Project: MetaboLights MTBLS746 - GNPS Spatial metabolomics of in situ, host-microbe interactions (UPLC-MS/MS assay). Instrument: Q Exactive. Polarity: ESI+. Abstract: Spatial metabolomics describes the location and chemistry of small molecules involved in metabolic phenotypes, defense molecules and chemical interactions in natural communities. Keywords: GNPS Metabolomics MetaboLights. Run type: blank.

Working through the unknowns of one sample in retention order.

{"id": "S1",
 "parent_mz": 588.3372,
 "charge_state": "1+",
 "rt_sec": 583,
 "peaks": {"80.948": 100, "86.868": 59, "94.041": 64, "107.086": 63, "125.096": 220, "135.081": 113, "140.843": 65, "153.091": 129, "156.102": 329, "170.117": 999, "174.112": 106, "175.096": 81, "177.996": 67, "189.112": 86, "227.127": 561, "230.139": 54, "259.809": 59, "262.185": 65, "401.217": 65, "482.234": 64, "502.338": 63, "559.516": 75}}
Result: Fragments with one fitting formula: 156.102 C8H14NO2+, 135.081 C9H11O+, 125.096 C8H13O+, 107.086 C8H11+. Formula: undetermined. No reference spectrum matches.

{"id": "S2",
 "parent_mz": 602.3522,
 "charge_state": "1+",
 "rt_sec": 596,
 "peaks": {"97.102": [51, "C7H13+"], "107.086": [52, "C8H11+"], "125.096": [180, "C8H13O+"], "135.080": [86, "C9H11O+"], "142.123": [67, "C8H16NO+"], "152.107": [43, "C9H14NO+"], "153.091": [159, "C9H13O2+"], "170.117": [999, "C9H16NO2+"], "171.102": 20, "171.138": [54, "C10H19O2+"], "188.128": [54, "C9H18NO3+"], "189.112": [247, "C9H17O4+"], "227.128": [421, "C12H19O4+"], "245.138": [48, "C12H21O5+"], "396.237": 60, "397.222": [121, "C21H33O7+"], "414.248": [137, "C21H36NO7+"], "415.232": 48}}
Result: Tentative composition C30H52NO11+.

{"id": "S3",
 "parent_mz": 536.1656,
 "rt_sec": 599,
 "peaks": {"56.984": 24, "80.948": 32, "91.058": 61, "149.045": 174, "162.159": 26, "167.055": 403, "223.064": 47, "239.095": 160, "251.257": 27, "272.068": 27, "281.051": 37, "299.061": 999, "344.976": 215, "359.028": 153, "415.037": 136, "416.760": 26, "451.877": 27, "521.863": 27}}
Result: Likely siloxane background ion.

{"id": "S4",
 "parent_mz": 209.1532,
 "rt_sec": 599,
 "peaks": {"57.071": [65, "C4H9+"], "79.055": [20, "C6H7+"], "80.948": 120, "81.070": [22, "C6H9+"], "82.945": 55, "83.050": [31, "C5H7O+"], "83.086": [10, "C6H11+"], "93.070": [32, "C7H9+"], "95.086": [38, "C7H11+"], "97.065": [24, "C6H9O+"], "107.086": [48, "C8H11+"], "109.065": [17, "C7H9O+"], "109.101": [32, "C8H13+"], "111.044": [41, "C6H7O2+ (loss of C7H14)"], "121.101": [39, "C9H13+ (loss of C4H8O2)"], "125.060": [37, "C7H9O2+ (loss of C6H12)"], "125.096": [9, "C8H13O+ (loss of C5H8O)"], "133.101": [9, "C10H13+ (loss of C3H8O2)"], "135.117": [45, "C10H15+ (loss of C3H6O2)"], "147.117": [14, "C11H15+ (loss of C2H6O2)"], "149.096": [34, "C10H13O+ (loss of C3H8O)"], "149.132": [71, "C11H17+ (loss of C2H4O2)"], "151.112": [15, "C10H15O+ (loss of C3H6O)"], "153.054": 47, "153.091": [21, "C9H13O2+ (loss of C4H8)"], "163.112": [24, "C11H15O+ (loss of C2H6O)"], "163.148": [29, "C12H19+ (loss of CH2O2)"], "167.107": [17, "C10H15O2+ (loss of C3H6)"], "173.133": [26, "C13H17+ (loss of 2 H2O)"], "181.122": [49, "C11H17O2+ (loss of C2H4)"], "181.159": [16, "C12H21O+ (loss of CO)"], "191.107": 41, "191.143": [38, "C13H19O+ (loss of H2O)"], "191.179": 18, "193.122": [9, "C12H17O2+ (loss of CH4)"], "209.153": [999, "C13H21O2+ precursor"]}}
Result: Ion formula C13H21O2+; adduct and structure open.

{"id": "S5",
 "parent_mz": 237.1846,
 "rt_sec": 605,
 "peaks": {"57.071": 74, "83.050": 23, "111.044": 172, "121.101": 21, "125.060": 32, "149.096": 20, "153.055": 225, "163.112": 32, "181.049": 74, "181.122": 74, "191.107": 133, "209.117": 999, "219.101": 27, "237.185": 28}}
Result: Likely formula C15H24O2 ([M+H]+, ion C15H25O2+). Much of the strong signal is not assigned to this ion.

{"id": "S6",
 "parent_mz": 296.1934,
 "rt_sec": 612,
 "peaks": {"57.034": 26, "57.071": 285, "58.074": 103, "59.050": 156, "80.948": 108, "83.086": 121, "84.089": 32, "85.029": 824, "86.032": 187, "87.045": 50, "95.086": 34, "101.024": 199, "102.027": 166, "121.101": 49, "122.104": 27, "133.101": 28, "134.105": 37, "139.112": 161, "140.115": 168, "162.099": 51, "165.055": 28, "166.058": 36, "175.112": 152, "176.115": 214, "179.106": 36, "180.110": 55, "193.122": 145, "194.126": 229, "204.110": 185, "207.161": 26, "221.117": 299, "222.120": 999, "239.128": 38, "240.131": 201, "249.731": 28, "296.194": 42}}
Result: Tentative composition C17H27O4+. What was isolated is the M+1 isotope of that ion.

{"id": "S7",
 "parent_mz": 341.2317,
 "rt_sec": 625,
 "peaks": {"59.050": [73, "C3H7O+"], "73.047": 38, "91.058": 110, "96.922": 25, "121.065": [225, "C8H9O+"], "147.080": 34, "149.096": [999, "C10H13O+"], "189.127": 26, "299.061": 22}}
Result: Tentative composition C19H33O5+.

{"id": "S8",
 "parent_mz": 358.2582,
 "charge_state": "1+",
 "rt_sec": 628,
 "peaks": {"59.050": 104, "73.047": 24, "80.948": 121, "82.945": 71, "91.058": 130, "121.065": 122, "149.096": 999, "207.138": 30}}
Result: Formula candidates: C19H36NO5+ (score 0.59, explains 45%). The first would be C19H35NO5 as [M+H]+. If C19H36NO5+: main product ions: 149.096 C10H13O+, 121.065 C8H9O+, 59.050 C3H7O+. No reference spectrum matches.

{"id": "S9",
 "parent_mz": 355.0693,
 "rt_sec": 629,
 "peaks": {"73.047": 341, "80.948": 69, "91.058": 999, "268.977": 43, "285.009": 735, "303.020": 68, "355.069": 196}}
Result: Likely siloxane background ion.

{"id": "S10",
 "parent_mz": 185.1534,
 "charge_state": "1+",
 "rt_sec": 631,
 "peaks": {"55.055": [178, "C4H7+"], "57.034": [158, "C3H5O+"], "57.071": [240, "C4H9+"], "67.055": [156, "C5H7+"], "69.071": [697, "C5H9+"], "71.050": [224, "C4H7O+"], "71.086": [158, "C5H11+"], "79.055": [61, "C6H7+"], "81.070": [249, "C6H9+"], "83.050": [75, "C5H7O+"], "83.086": [928, "C6H11+"], "85.065": [225, "C5H9O+"], "85.102": [70, "C6H13+"], "93.070": [349, "C7H9+ (loss of C4H12O2)"], "95.086": [258, "C7H11+ (loss of C4H10O2)"], "97.065": [323, "C6H9O+ (loss of C5H12O)"], "97.102": [314, "C7H13+ (loss of C4H8O2)"], "99.081": [66, "C6H11O+ (loss of C5H10O)"], "101.060": [59, "C5H9O2+ (loss of C6H12)"], "107.086": [426, "C8H11+ (loss of C3H10O2)"], "109.101": [368, "C8H13+ (loss of C3H8O2)"], "111.081": [288, "C7H11O+ (loss of C4H10O)"], "115.076": [59, "C6H11O2+ (loss of C5H10)"], "121.101": [388, "C9H13+ (loss of C2H8O2)"], "123.117": [119, "C9H15+ (loss of C2H6O2)"], "125.060": 64, "125.096": [178, "C8H13O+ (loss of C3H8O)"], "125.133": [170, "C9H17+ (loss of C2H4O2)"], "139.075": 89, "139.112": [190, "C9H15O+ (loss of C2H6O)"], "149.096": 106, "149.132": [999, "C11H17+ (loss of 2 H2O)"], "167.070": 63, "167.107": 234, "167.143": [510, "C11H19O+ (loss of H2O)"], "185.154": [518, "C11H21O2+ precursor"]}}
Result: [M+H]+ of C11H20O2; probably delta-Undecalactone, CCCCCCC1CCCC(=O)O1 or a near isomer.
Candidates, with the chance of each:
31% delta-Undecalactone, CCCCCCC1CCCC(=O)O1 as [M+H]+
6% 11-hydroxyundecanoic acid, O=C(O)CCCCCCCCCCO as [M+H-H2O]+
4% CCCCCCC1(C)CCC(=O)O1 as [M+H]+
59% not listed

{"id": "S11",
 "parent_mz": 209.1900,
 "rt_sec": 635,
 "peaks": {"57.034": [102, "C3H5O+"], "57.071": [155, "C4H9+"], "67.055": [59, "C5H7+"], "69.071": [130, "C5H9+"], "71.050": [87, "C4H7O+"], "80.948": 226, "81.070": [155, "C6H9+"], "82.945": 111, "83.086": [131, "C6H11+"], "85.065": [117, "C5H9O+"], "93.070": [138, "C7H9+"], "95.086": [339, "C7H11+"], "97.065": [72, "C6H9O+"], "97.102": [61, "C7H13+"], "98.985": 359, "107.086": [156, "C8H11+"], "109.102": [222, "C8H13+"], "111.081": [73, "C7H11O+ (loss of C7H14)"], "121.101": [189, "C9H13+ (loss of C5H12O)"], "123.117": [79, "C9H15+ (loss of C5H10O)"], "125.096": [173, "C8H13O+ (loss of C6H12)"], "135.117": [260, "C10H15+ (loss of C4H10O)"], "139.112": [54, "C9H15O+ (loss of C5H10)"], "149.133": [196, "C11H17+ (loss of C3H8O)"], "151.112": [86, "C10H15O+ (loss of C4H10)"], "151.148": [58, "C11H19+ (loss of C3H6O)"], "153.091": 55, "153.127": [169, "C10H17O+ (loss of C4H8)"], "163.148": [110, "C12H19+ (loss of C2H6O)"], "167.143": [69, "C11H19O+ (loss of C3H6)"], "173.133": 56, "181.122": 63, "191.106": 80, "191.143": 106, "191.179": [188, "C14H23+ (loss of H2O)"], "209.190": [999, "C14H25O+ precursor"]}}
Result: Likely formula C14H24O ([M+H]+, ion C14H25O+).

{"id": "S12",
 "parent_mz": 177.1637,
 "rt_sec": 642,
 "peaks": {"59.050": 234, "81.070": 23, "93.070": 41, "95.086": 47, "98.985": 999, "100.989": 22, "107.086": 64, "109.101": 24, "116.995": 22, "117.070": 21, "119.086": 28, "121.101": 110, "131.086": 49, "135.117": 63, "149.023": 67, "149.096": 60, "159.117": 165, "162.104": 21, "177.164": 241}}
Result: Ion formula C13H21+; adduct and structure open. Possibly formed in the source.

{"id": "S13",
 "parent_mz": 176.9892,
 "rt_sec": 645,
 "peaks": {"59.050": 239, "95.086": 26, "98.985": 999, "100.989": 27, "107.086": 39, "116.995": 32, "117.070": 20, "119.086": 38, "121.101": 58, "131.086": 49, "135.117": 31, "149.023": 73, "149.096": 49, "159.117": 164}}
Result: Formula: undetermined. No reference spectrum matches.

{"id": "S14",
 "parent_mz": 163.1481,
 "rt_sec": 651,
 "peaks": {"55.055": [22, "C4H7+"], "57.071": [39, "C4H9+"], "61.029": 30, "67.055": [21, "C5H7+ (loss of C7H12)"], "69.071": [57, "C5H9+ (loss of C7H10)"], "79.055": [64, "C6H7+ (loss of C6H12)"], "81.070": [147, "C6H9+ (loss of C6H10)"], "83.086": [50, "C6H11+ (loss of C6H8)"], "85.029": 35, "89.060": 42, "91.039": 21, "93.070": [225, "C7H9+ (loss of C5H10)"], "95.086": [122, "C7H11+ (loss of C5H8)"], "105.034": 115, "107.049": 11, "107.086": [416, "C8H11+ (loss of C4H8)"], "117.070": 23, "119.086": 12, "121.065": 503, "121.101": [267, "C9H13+ (loss of C3H6)"], "135.044": 12, "135.081": 42, "135.117": [150, "C10H15+ (loss of C2H4)"], "145.065": 25, "145.101": 24, "163.148": [999, "C12H19+ precursor"]}}
Result: Ion formula C12H19+; adduct and structure open. Possibly formed in the source.

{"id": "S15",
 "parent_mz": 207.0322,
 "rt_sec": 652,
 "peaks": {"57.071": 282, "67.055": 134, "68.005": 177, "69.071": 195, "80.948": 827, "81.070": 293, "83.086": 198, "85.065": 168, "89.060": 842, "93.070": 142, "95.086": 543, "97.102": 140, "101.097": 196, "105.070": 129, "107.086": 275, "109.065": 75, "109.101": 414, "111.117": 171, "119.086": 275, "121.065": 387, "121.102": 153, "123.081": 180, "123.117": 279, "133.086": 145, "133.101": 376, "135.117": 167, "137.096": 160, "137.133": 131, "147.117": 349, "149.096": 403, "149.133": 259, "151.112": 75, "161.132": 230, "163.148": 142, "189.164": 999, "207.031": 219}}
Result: Fragments with one fitting formula: 109.065 C7H9O+, 89.060 C4H9O2+, 85.065 C5H9O+, 83.086 C6H11+, 81.070 C6H9+, 69.071 C5H9+, 67.055 C5H7+, 57.071 C4H9+. Formula: undetermined. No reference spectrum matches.

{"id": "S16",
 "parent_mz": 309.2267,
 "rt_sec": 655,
 "peaks": {"57.034": [63, "C3H5O+"], "59.050": [999, "C3H7O+"], "80.948": 128, "85.029": [212, "C4H5O2+"], "95.086": 32, "98.984": 40, "115.039": [204, "C5H7O3+"], "117.091": [127, "C6H13O2+"], "155.010": 77, "175.112": 55, "193.122": 36, "221.117": 220}}
Result: [M+H]+ of C15H32O6; a weak lead is PPG (5), CC(O)COC(C)COC(C)COC(C)COC(C)CO or something close to it.
Candidates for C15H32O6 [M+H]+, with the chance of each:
45% PPG (5), CC(O)COC(C)COC(C)COC(C)COC(C)CO
13% CC(O)COC(C)COCC(C)OCC(C)OCC(C)O
4% CC(O)COCC(C)OC(C)COCC(C)OC(C)CO
38% not listed
